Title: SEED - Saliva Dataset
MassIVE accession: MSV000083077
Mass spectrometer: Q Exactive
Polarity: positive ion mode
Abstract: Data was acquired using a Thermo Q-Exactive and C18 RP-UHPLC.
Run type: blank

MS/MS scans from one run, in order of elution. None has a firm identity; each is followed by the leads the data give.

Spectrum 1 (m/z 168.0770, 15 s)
95.0605:100[C5H7N2+ loss of C2H3NO2] 168.0771:69[C7H10N3O2+ (precursor)] 144.9979:49 130.9818:21 105.9631:20 124.0870:16[C6H10N3+ loss of CO2] 84.9599:9 116.9663:3 126.9560:2 80.9448:2
ID: Tentatively Spinacine, O=C(O)C1Cc2[nH]cnc2CN1 (C7H9N3O2, [M+H]+).
Structure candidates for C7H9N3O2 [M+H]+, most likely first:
  Spinacine, O=C(O)C1Cc2[nH]cnc2CN1, p=56%
  something else, p=44%

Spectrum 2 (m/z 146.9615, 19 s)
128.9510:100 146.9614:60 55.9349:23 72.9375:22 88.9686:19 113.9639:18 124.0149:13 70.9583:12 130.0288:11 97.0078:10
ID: Likely inorganic or metal-containing ion.

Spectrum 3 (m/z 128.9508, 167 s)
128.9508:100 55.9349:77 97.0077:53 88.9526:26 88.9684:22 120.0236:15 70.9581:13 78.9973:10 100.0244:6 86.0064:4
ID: Likely inorganic or metal-containing ion.

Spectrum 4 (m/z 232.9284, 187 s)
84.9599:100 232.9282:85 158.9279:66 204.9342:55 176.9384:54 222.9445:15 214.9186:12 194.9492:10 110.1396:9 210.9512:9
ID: Likely inorganic or metal-containing ion.

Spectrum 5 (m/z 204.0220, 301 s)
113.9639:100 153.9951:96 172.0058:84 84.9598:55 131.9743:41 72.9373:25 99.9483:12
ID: Likely inorganic or metal-containing ion.

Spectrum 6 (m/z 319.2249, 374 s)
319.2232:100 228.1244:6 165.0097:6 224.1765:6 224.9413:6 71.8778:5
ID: The ion is C18H32NaO3+. This ion alone may not settle the call.

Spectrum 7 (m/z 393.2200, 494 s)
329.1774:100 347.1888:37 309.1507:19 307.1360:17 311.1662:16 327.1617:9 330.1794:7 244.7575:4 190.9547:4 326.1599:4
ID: Candidate ion formulas, none certain: C24H29N2O3+ (score 0.17, explains 75%).

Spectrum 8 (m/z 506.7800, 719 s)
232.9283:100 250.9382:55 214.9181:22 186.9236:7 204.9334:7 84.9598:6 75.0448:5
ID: Likely inorganic or metal-containing ion.
